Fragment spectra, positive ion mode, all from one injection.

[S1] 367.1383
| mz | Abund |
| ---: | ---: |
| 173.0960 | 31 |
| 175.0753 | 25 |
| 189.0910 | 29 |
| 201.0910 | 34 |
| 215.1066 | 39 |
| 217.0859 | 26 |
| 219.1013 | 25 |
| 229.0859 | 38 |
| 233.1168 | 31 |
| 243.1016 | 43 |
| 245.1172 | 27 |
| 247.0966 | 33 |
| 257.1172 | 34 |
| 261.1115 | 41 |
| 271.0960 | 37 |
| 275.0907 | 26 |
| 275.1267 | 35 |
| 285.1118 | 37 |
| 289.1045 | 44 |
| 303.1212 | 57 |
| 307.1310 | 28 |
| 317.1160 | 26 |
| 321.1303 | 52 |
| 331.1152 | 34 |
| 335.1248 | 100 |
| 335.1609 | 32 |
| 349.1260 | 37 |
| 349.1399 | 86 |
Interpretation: C18H23O8+; most likely C18H22O8 as [M+H]+. No structure assigned. Elutes at 3.6 min.

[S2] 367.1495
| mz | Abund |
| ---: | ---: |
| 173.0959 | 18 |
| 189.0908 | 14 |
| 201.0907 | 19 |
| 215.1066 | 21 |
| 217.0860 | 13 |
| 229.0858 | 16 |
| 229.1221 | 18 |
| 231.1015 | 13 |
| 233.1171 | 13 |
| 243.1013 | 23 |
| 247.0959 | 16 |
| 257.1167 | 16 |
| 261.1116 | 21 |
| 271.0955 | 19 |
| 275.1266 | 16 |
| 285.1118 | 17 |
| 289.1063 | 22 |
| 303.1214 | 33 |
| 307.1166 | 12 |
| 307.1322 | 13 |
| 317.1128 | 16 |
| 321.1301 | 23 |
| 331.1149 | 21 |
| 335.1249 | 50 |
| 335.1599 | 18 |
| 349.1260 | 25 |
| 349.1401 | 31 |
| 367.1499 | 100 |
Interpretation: C17H23N2O7+; most likely C17H22N2O7 as [M+H]+. No structure assigned. A better scan would help confirm this. Elutes at 3.6 min.

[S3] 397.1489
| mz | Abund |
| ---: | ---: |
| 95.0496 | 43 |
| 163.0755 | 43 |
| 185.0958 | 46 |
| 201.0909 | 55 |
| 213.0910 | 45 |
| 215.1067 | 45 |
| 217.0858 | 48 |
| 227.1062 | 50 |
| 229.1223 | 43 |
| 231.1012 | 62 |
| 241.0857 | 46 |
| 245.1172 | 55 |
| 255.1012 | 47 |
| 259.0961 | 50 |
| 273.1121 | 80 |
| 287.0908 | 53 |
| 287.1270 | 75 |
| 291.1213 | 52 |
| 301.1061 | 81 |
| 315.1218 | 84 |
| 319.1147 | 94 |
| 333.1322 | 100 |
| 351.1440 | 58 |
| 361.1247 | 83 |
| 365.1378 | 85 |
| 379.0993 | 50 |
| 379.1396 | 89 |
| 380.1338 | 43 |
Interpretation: C19H25O9+; most likely C19H24O9 as [M+H]+. No structure assigned. Elutes at 3.7 min.

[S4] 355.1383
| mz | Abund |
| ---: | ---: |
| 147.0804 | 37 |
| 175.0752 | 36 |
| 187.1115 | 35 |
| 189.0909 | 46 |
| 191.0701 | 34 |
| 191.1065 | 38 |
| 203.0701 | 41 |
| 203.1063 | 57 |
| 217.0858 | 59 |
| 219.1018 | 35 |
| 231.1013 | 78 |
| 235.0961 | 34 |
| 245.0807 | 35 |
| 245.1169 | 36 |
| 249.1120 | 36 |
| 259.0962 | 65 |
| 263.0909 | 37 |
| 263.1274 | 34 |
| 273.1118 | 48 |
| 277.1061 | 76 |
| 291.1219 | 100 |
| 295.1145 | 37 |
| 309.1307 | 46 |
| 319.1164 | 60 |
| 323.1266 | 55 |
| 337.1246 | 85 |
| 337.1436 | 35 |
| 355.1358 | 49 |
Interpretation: C17H23O8+; most likely C17H22O8 as [M+H]+. No structure assigned. Elutes at 3.7 min.

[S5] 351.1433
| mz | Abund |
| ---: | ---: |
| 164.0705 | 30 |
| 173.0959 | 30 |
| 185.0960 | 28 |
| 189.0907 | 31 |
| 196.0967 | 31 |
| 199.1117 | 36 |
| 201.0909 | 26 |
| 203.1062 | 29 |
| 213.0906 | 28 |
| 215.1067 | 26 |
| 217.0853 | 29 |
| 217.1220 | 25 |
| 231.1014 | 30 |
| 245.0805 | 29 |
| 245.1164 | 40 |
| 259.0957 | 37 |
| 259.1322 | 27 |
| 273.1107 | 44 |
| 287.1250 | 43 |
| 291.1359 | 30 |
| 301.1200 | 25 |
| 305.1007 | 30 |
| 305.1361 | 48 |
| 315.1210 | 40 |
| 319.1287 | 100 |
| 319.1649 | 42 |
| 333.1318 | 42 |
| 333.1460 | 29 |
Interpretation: Tentative composition C18H23O7+. A better scan would help confirm this. Elutes at 3.7 min.

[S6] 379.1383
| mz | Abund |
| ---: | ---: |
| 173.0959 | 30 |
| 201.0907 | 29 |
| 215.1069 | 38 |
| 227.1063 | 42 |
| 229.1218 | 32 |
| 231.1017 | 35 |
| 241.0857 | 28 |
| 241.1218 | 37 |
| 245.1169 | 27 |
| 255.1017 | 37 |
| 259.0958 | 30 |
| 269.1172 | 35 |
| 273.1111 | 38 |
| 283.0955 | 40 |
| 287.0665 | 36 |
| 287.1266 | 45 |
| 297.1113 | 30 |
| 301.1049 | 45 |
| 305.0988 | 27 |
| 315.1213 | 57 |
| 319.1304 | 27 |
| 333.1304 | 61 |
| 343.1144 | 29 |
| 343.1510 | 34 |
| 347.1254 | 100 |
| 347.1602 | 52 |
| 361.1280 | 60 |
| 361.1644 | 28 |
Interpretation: The ion is C19H23O8+. This ion alone may not settle the call. Elutes at 3.8 min.

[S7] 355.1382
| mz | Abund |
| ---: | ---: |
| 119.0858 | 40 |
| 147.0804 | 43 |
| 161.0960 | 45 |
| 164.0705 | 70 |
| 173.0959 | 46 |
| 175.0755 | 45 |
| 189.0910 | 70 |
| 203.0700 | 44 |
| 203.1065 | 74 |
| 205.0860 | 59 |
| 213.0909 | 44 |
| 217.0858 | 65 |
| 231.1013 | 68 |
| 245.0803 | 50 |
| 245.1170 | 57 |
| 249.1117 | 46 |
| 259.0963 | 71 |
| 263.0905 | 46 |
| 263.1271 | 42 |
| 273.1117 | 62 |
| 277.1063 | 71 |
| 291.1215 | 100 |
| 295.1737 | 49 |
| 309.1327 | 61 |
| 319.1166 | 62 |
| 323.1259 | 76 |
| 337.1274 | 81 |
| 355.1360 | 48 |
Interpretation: C17H23O8+; most likely C17H22O8 as [M+H]+. No structure assigned. Elutes at 3.8 min.

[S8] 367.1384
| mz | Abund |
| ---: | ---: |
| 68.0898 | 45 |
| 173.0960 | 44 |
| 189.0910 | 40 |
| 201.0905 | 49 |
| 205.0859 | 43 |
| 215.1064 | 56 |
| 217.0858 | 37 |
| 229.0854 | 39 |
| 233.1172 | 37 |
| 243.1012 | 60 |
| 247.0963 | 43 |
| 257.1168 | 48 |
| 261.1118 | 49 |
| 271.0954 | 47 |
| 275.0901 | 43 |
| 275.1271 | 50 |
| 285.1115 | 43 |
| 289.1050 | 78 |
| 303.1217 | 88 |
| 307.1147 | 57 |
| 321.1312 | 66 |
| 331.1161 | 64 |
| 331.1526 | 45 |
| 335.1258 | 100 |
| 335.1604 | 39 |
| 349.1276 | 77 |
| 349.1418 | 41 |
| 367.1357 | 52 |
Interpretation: The ion is C18H23O8+. A better scan would help confirm this. Elutes at 3.8 min.

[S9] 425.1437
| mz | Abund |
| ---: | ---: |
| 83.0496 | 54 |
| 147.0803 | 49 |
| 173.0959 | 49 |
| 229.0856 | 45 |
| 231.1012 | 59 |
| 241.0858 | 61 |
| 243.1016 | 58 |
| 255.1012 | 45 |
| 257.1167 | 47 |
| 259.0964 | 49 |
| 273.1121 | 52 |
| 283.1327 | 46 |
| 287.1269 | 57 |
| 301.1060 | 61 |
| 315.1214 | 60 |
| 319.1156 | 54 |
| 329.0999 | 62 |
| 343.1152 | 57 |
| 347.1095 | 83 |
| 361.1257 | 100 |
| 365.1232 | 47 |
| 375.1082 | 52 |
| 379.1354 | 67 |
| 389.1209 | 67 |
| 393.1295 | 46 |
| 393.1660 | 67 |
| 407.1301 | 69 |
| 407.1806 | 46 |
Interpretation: The ion is C20H25O10+. A better scan would help confirm this. Elutes at 3.8 min.

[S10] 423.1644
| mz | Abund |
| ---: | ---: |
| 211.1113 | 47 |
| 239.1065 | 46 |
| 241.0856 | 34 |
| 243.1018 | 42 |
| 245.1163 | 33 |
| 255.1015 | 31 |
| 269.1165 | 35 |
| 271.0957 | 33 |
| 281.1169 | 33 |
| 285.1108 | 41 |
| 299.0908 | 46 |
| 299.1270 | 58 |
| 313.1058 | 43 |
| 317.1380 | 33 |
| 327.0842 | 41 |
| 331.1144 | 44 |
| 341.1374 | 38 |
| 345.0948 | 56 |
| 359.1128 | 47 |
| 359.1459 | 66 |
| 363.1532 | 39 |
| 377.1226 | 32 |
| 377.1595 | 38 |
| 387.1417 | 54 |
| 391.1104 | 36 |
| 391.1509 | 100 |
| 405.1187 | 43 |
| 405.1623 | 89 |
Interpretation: The ion is C21H27O9+. A better scan would help confirm this. Elutes at 3.8 min.

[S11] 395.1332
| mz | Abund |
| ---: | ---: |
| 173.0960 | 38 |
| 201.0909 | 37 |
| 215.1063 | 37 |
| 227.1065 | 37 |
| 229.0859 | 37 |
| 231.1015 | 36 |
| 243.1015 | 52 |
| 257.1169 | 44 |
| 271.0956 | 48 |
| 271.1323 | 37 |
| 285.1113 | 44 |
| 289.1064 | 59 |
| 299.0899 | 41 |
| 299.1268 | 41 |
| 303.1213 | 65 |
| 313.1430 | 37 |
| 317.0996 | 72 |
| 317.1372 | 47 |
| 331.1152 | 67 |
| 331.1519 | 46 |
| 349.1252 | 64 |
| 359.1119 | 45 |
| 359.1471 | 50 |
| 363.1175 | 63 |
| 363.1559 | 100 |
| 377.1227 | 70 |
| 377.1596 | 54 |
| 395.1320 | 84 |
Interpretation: The ion is C19H23O9+. A better scan would help confirm this. Elutes at 3.8 min.

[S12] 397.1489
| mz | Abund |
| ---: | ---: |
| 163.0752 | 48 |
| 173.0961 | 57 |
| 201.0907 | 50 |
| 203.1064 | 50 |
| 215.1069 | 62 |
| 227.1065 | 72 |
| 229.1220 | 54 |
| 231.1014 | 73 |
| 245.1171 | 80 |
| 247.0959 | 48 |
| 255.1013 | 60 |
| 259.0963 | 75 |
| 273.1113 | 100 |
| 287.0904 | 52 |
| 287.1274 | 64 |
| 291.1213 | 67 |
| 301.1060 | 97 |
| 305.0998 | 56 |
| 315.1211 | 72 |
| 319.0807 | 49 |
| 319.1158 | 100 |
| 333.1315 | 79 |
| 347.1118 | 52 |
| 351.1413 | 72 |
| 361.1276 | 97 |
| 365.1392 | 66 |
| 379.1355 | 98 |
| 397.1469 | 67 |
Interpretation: The ion is C19H25O9+. A better scan would help confirm this. Elutes at 4.0 min.

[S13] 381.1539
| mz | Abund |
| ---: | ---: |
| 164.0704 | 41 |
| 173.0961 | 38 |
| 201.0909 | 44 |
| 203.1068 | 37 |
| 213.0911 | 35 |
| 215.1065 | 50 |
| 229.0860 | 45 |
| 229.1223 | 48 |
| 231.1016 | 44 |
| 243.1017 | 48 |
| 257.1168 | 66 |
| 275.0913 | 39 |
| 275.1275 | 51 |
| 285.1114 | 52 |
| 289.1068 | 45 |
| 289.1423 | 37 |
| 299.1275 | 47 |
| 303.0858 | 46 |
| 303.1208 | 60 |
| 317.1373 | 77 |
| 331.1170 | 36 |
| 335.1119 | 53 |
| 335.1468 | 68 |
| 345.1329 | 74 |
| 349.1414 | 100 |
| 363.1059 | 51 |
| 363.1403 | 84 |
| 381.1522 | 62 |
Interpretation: C19H25O8+; most likely C19H24O8 as [M+H]+. No structure assigned. Elutes at 4.0 min.

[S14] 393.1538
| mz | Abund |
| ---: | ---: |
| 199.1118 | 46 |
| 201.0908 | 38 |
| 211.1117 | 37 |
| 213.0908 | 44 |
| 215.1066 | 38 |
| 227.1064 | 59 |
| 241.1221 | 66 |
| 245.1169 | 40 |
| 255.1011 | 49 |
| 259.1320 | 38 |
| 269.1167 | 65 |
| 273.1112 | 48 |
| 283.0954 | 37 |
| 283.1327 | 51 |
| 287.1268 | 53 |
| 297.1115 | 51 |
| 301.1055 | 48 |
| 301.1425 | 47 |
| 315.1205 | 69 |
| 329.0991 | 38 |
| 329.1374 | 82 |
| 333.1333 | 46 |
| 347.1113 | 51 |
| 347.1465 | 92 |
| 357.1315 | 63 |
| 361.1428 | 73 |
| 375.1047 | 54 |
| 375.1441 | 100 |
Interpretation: The ion is C20H25O8+. A better scan would help confirm this. Elutes at 4.0 min.

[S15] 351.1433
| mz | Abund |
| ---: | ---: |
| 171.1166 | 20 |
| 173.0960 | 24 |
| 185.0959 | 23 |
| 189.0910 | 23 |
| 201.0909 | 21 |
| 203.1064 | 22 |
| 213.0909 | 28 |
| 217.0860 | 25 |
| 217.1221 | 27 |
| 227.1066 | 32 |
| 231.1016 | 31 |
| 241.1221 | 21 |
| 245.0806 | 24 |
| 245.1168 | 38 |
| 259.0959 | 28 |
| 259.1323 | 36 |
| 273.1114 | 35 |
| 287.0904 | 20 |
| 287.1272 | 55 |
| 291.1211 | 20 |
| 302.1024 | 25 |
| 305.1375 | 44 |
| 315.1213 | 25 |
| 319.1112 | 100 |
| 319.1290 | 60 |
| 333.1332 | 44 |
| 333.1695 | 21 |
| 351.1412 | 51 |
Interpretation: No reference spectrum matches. Formula: undetermined. Precursor loses H2O to 333.1332, CH2O2 + H2O to 287.1272, C6H10O5 to 189.0910. Small ions: 173.0960 C12H13O+. Elutes at 4.0 min.

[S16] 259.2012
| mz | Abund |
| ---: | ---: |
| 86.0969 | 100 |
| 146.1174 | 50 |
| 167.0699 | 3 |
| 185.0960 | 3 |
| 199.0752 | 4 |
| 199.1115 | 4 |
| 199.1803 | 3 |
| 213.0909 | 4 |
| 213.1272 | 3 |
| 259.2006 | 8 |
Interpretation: [M+H]+ of C13H26N2O3; a weak lead is Leu-leu-ome, COC(=O)C(CC(C)C)NC(=O)C(N)CC(C)C or something close to it. Class: Carboxylic acids and derivatives. Elutes at 4.1 min.

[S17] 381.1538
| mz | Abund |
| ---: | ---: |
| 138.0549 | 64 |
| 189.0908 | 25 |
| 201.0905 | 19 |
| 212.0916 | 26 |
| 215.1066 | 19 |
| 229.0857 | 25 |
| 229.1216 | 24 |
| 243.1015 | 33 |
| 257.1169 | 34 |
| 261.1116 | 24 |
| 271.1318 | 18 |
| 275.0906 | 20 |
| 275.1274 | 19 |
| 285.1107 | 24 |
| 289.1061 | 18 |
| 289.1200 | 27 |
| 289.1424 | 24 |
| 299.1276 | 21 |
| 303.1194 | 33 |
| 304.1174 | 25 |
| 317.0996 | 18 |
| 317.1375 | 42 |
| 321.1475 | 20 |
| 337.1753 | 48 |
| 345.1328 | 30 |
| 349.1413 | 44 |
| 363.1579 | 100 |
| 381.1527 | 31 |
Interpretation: Peaks explained: 299.1276 C18H19O4+, 257.1169 C16H17O3+, 243.1015 C15H15O3+, 229.0857 C14H13O3+, 201.0905 C13H13O2+, 189.0908 C12H13O2+. C19H25O8+; most likely C19H24O8 as [M+H]+. No structure assigned. Elutes at 4.3 min.

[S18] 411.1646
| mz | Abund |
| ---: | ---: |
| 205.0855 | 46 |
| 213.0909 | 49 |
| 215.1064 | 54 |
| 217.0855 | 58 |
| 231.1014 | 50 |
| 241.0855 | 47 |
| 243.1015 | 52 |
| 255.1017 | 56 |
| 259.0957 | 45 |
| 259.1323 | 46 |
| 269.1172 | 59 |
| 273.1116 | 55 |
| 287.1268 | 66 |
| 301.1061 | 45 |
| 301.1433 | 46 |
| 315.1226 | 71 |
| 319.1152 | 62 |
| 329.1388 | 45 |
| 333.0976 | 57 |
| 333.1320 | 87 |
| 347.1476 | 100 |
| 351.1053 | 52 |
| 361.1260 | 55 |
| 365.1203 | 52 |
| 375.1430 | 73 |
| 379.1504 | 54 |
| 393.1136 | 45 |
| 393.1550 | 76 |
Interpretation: Main product ions: 393.1550 C20H25O8+, 315.1226 C18H19O5+, 269.1172 C17H17O3+, 217.0855 C13H13O3+. C20H27O9+; most likely C20H26O9 as [M+H]+. No structure assigned. Elutes at 4.3 min.

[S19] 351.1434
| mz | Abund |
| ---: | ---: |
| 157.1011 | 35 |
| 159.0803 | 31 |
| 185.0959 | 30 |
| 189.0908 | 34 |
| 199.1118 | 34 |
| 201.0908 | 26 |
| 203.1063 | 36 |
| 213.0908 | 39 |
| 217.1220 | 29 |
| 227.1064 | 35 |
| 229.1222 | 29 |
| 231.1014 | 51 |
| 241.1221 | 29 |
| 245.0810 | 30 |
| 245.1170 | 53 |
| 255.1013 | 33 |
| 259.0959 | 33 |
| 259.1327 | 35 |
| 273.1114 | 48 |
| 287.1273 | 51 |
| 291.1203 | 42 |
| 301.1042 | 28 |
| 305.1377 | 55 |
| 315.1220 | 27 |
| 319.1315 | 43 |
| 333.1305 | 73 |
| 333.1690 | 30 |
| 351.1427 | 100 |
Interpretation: C18H23O7+; most likely C18H22O7 as [M+H]+. No structure assigned. Elutes at 4.4 min.

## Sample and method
Source given for the study: environmental samples
Method: laboratory 9
Extract: PPL solid-phase extraction
Material: algae extract 5% in marine DOM
Dataset: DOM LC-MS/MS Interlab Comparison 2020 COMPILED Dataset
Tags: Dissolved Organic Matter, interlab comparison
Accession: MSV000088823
